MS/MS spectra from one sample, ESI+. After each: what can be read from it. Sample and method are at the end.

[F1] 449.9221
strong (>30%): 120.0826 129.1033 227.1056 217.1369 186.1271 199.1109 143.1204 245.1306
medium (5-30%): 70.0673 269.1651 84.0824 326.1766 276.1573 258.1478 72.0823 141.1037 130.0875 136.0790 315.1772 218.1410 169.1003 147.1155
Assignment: By mass alone: 169.1003 C13H13+. No confident formula. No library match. RT = 208 s

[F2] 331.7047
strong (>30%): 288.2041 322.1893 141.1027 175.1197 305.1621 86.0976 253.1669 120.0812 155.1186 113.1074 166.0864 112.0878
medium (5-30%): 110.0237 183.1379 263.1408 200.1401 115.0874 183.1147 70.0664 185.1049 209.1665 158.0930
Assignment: By mass alone: 113.1074 C6H13N2+, 110.0237 C5H4NO2+. No confident formula. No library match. RT = 209 s

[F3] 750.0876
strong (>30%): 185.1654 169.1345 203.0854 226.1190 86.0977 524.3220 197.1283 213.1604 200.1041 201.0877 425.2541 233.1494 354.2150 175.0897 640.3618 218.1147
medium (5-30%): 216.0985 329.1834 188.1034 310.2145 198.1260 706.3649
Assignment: No confident formula. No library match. RT = 209 s

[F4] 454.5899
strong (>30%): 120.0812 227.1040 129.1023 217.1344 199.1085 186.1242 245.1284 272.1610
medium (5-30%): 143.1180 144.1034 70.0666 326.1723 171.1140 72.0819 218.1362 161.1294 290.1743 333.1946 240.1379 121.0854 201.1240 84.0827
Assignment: By mass alone: 143.1180 C7H15N2O+. No confident formula. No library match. RT = 209 s

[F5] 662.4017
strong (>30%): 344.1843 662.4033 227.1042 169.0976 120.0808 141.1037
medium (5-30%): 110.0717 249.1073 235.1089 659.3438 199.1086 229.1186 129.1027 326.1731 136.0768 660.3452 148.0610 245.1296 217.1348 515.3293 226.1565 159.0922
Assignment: No confident formula. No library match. RT = 210 s

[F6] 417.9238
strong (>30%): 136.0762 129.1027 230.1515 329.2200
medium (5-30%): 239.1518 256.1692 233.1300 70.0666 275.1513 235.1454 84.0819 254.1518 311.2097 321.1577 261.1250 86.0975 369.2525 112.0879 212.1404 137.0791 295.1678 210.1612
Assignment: By mass alone: 136.0762 C8H10NO+. Often a marker: 136.0762 (tyrosine immonium); isomers are possible. No confident formula. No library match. RT = 210 s

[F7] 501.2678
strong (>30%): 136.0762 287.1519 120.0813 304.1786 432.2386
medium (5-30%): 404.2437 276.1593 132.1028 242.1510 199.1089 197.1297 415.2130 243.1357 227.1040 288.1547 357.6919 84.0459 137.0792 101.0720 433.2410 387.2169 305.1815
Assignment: By mass alone: 136.0762 C8H10NO+. Often a marker: 136.0762 (tyrosine immonium); isomers are possible. No confident formula. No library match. RT = 210 s

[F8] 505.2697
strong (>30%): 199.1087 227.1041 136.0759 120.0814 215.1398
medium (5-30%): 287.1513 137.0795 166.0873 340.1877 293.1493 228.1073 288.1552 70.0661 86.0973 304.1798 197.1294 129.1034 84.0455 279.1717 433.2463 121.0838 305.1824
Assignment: By mass alone: 136.0759 C8H10NO+. Often a marker: 136.0759 (tyrosine immonium); isomers are possible. No confident formula. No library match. RT = 211 s

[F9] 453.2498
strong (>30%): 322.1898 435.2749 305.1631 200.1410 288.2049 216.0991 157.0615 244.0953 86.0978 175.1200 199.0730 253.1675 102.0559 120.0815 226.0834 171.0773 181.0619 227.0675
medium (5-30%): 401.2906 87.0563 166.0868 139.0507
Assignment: By mass alone: 166.0868 C9H12NO2+. No confident formula. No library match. RT = 212 s

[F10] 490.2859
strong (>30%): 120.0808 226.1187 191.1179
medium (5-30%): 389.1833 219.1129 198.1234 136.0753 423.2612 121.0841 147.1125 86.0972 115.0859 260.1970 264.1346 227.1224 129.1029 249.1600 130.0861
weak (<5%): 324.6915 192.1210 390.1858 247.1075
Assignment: By mass alone: 147.1125 C6H15N2O2+, 115.0859 C5H11N2O+, 86.0972 C5H12N+. No confident formula. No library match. RT = 217 s

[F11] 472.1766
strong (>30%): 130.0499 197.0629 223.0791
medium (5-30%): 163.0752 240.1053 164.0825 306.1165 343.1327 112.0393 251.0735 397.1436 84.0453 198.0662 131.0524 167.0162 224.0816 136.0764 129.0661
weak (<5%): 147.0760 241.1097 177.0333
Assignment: Tentatively CC(C)(C)c1cc(O)c(SCC(NC(=O)CCC(N)C(=O)O)C(=O)NCC(=O)O)cc1O or a related isomer (C20H29N3O8S, [M+H]+). RT = 217 s.
Ranked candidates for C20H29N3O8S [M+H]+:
CC(C)(C)c1cc(O)c(SCC(NC(=O)CCC(N)C(=O)O)C(=O)NCC(=O)O)cc1O: 0.12
not listed: 0.88
Peak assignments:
m/z 112.0393 C5H6NO2+
m/z 129.0661 C5H9N2O2+
m/z 130.0499 C5H8NO3+
m/z 147.0760 C5H11N2O3+
m/z 163.0752 C10H11O2+
m/z 164.0825 C10H12O2+•
m/z 167.0162 C8H7O2S+
m/z 197.0629 C10H13O2S+
m/z 223.0791 C12H15O2S+
m/z 240.1053 C12H18NO2S+
m/z 251.0735 C13H15O3S+
m/z 343.1327 C15H23N2O5S+
m/z 397.1436 C18H25N2O6S+ (loss of C2H5NO2)

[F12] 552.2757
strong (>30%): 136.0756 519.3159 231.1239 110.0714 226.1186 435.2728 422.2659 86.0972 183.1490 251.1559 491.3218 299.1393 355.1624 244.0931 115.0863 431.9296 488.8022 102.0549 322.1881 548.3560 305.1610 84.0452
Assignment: By mass alone: 136.0756 C8H10NO+, 115.0863 C5H11N2O+, 102.0549 C4H8NO2+. Often a marker: 136.0756 (tyrosine immonium); isomers are possible. No confident formula. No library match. RT = 217 s

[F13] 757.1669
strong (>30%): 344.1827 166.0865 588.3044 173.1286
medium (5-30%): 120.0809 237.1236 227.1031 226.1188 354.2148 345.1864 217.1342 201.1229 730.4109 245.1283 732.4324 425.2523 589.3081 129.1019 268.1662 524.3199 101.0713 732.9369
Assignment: By mass alone: 101.0713 C4H9N2O+. No confident formula. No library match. RT = 218 s

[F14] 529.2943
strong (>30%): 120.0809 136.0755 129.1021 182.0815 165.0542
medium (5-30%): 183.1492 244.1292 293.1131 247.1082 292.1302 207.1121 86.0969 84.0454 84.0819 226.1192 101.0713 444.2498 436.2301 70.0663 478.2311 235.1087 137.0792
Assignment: By mass alone: 101.0713 C4H9N2O+, 86.0969 C5H12N+. Often a marker: 86.0969 (leucine or isoleucine immonium); isomers are possible. Formula candidates: C26H45N2O7S+, score 0.18. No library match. RT = 219 s

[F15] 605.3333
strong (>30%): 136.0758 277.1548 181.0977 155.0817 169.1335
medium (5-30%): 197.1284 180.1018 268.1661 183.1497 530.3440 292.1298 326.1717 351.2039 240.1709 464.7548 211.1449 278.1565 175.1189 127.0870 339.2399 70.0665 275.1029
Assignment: By mass alone: 169.1335 C9H17N2O+, 136.0758 C8H10NO+, 127.0870 C6H11N2O+. Often a marker: 136.0758 (tyrosine immonium); isomers are possible. No confident formula. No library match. RT = 219 s

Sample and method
Source: Mus musculus
Mass spectrometer: impact
Method: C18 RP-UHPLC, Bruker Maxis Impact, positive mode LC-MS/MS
